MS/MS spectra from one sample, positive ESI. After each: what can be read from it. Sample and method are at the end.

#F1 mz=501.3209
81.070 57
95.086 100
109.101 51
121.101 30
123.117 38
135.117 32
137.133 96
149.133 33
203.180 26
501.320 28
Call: Ion formula probably C30H45O6+. This scan alone may not settle the call. Eluted at 4.2 min.
Peaks: m/z 81.070 C6H9+ | m/z 95.086 C7H11+ | m/z 109.101 C8H13+ | m/z 121.101 C9H13+ | m/z 123.117 C9H15+ | m/z 135.117 C10H15+ | m/z 137.133 C10H17+ | m/z 149.133 C11H17+ | m/z 203.180 C15H23+ | m/z 501.320 C30H45O6+ (precursor)

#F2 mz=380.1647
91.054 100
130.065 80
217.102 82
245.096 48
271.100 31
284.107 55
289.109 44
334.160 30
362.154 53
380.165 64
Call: Likely formula C26H21NO2 ([M+H]+, ion C26H22NO2+). Eluted at 4.4 min.
Peaks: m/z 91.054 C7H7+ | m/z 130.065 C9H8N+ | m/z 217.102 C17H13+ | m/z 245.096 C18H13O+ | m/z 271.100 C19H13NO+• | m/z 284.107 C20H14NO+ | m/z 289.109 C19H15NO2+• | m/z 334.160 C25H20N+ | m/z 362.154 C26H20NO+ | m/z 380.165 C26H22NO2+ (precursor)

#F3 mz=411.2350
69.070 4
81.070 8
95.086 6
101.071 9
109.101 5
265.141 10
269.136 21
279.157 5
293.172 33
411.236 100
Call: Ion formula probably C20H36NaO7+. Eluted at 4.5 min.
Peaks: m/z 69.070 C5H9+ | m/z 81.070 C6H9+ | m/z 95.086 C7H11+ | m/z 109.101 C8H13+ | m/z 265.141 C13H22NaO4+ | m/z 269.136 C12H22NaO5+ | m/z 279.157 C14H24NaO4+ | m/z 293.172 C15H26NaO4+ | m/z 411.236 C20H36NaO7+ (precursor)

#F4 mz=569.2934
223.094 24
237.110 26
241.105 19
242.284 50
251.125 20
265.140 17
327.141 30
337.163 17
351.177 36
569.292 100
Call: Likely formula C27H46O11 ([M+Na]+, ion C27H46NaO11+). Class: Carboxylic acids and derivatives. Another ion of the same compound would help confirm this. Eluted at 4.6 min.
Peaks: m/z 223.094 C10H16NaO4+ | m/z 237.110 C11H18NaO4+ | m/z 241.105 C10H18NaO5+ | m/z 251.125 C12H20NaO4+ | m/z 265.140 C13H22NaO4+ | m/z 327.141 C14H24NaO7+ | m/z 337.163 C16H26NaO6+ | m/z 351.177 C17H28NaO6+ | m/z 569.292 C27H46NaO11+ (precursor)

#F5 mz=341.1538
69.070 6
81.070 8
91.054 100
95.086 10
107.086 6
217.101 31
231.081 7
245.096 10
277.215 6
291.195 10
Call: Ranked ion formulas (unconfirmed): C24H21O2+ (87% of fragment height). If C24H21O2+: peaks explained: 245.096 C18H13O+, 231.081 C17H11O+, 217.101 C17H13+, 107.086 C8H11+, 95.086 C7H11+, 91.054 C7H7+, 81.070 C6H9+, 69.070 C5H9+. Eluted at 4.6 min.

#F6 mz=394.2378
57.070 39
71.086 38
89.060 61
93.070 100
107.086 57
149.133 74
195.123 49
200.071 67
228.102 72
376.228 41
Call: Ion formula probably C25H32NO3+. Eluted at 5.0 min.
Peaks: m/z 57.070 C4H9+ | m/z 71.086 C5H11+ | m/z 93.070 C7H9+ | m/z 107.086 C8H11+ | m/z 149.133 C11H17+ | m/z 200.071 C12H10NO2+ | m/z 228.102 C14H14NO2+ | m/z 376.228 C25H30NO2+

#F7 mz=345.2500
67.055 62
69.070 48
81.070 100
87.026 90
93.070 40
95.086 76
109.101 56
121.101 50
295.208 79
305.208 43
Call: Low-mass fragments fit 121.101 C9H13+, 109.101 C8H13+, 95.086 C7H11+, 93.070 C7H9+, 81.070 C6H9+, 69.070 C5H9+, 67.055 C5H7+. Eluted at 5.0 min.

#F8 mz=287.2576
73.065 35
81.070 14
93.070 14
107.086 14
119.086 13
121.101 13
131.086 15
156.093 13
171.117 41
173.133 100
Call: Ion formula C17H35O3+; adduct and structure open. Another ion of the same compound would help confirm this. Eluted at 5.0 min.

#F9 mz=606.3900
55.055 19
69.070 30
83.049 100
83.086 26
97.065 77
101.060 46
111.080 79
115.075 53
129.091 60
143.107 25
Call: Low-mass fragments fit 83.086 C6H11+, 83.049 C5H7O+, 69.070 C5H9+, 55.055 C4H7+. Ranked ion formulas (unconfirmed): C34H57NO6P+ (98% of fragment height). Eluted at 5.1 min.

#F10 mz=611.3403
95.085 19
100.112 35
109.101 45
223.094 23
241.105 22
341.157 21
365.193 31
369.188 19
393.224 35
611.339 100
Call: Likely formula C30H52O11 ([M+Na]+, ion C30H52NaO11+). Another ion of the same compound would help confirm this. Eluted at 5.1 min.
Peaks: m/z 95.085 C7H11+ | m/z 109.101 C8H13+ | m/z 223.094 C10H16NaO4+ | m/z 241.105 C10H18NaO5+ | m/z 341.157 C15H26NaO7+ | m/z 365.193 C18H30NaO6+ | m/z 369.188 C17H30NaO7+ | m/z 393.224 C20H34NaO6+ | m/z 611.339 C30H52NaO11+ (precursor)

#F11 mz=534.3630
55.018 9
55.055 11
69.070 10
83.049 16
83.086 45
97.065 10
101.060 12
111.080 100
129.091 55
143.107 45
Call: Ion formula probably C27H52NO9+. Eluted at 5.2 min.
Peaks: m/z 55.018 C3H3O+ | m/z 55.055 C4H7+ | m/z 69.070 C5H9+ | m/z 83.049 C5H7O+ | m/z 83.086 C6H11+ | m/z 97.065 C6H9O+ | m/z 101.060 C5H9O2+ | m/z 111.080 C7H11O+ | m/z 129.091 C7H13O2+ | m/z 143.107 C8H15O2+

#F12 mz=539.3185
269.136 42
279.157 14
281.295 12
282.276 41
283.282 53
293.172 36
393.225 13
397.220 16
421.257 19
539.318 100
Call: Ion formula probably C27H48NaO9+. Eluted at 5.2 min.
Peaks: m/z 269.136 C12H22NaO5+ | m/z 279.157 C14H24NaO4+ | m/z 293.172 C15H26NaO4+ | m/z 393.225 C20H34NaO6+ | m/z 539.318 C27H48NaO9+ (precursor)

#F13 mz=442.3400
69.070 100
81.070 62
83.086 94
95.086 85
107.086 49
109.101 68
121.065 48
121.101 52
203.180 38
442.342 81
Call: Ion formula probably C29H45O3+. What was isolated is the M+1 isotope of that ion. Eluted at 5.2 min.

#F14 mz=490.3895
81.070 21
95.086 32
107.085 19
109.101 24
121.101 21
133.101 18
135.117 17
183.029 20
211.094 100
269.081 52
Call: Ion formula probably C30H52NO4+. Eluted at 5.3 min.
Peaks: m/z 81.070 C6H9+ | m/z 95.086 C7H11+ | m/z 107.085 C8H11+ | m/z 109.101 C8H13+ | m/z 121.101 C9H13+ | m/z 133.101 C10H13+ | m/z 135.117 C10H15+

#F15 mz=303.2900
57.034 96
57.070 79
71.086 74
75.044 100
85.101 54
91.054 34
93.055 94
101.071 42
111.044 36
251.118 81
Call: A weak lead: MG O-15:0, C18H38O3, [M+H]+. Eluted at 5.3 min.
Peaks: m/z 57.034 C3H5O+ | m/z 57.070 C4H9+ | m/z 71.086 C5H11+ | m/z 75.044 C3H7O2+ | m/z 85.101 C6H13+ | m/z 93.055 C3H9O3+

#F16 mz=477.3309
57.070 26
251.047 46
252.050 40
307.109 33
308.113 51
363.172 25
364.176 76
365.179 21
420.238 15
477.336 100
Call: Low-mass fragments fit 57.070 C4H9+. Eluted at 5.4 min.

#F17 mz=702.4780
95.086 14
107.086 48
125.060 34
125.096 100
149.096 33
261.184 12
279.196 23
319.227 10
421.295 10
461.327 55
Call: [M+NH4]+ of C37H64O11; a weak lead is CCC1(C2OC(C3OC(O)(CO)C(C)CC3C)CC2C)CCC(C2(C)CCC3(CC(OC)C(C)C(C(C)C(OC)C(C)C(=O)O)O3)O2)O1 or something close to it. Class: Fatty Acyls. Eluted at 5.6 min.
Peaks: m/z 95.086 C7H11+ | m/z 107.086 C8H11+ | m/z 125.060 C7H9O2+ | m/z 125.096 C8H13O+ | m/z 149.096 C10H13O+ | m/z 261.184 C17H25O2+ | m/z 279.196 C17H27O3+ | m/z 319.227 C20H31O3+ | m/z 421.295 C25H41O5+

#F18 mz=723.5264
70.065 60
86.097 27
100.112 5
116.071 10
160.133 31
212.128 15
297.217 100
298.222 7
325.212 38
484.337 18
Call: Low-mass fragments fit 116.071 C5H10NO2+, 86.097 C5H12N+, 70.065 C4H8N+. Possible markers: 86.097 (leucine or isoleucine immonium), 70.065 (proline immonium). Ranked ion formulas (unconfirmed): C39H71N4O8+ (93% of fragment height). Eluted at 5.8 min.

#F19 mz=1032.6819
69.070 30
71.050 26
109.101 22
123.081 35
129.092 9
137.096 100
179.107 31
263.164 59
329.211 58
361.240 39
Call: Low-mass fragments fit 137.096 C9H13O+, 129.092 C7H13O2+, 109.101 C8H13+, 71.050 C4H7O+, 69.070 C5H9+. Eluted at 6.4 min.

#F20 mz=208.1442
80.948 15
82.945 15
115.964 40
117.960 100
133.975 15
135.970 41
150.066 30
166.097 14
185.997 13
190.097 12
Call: Losses from the precursor: C3H6 to 166.097. Low-mass fragments fit 166.097 C8H12N3O+. Eluted at 8.2 min.

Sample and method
Source given for the study: environmental samples
Mass spectrometer: Q Exactive
Preparation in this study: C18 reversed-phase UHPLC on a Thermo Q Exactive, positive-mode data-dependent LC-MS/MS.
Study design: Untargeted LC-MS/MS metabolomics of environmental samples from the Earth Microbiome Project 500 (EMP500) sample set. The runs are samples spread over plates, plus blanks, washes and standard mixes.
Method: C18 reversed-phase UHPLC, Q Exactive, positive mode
Title: EMP 500 Metabolomics
Keywords: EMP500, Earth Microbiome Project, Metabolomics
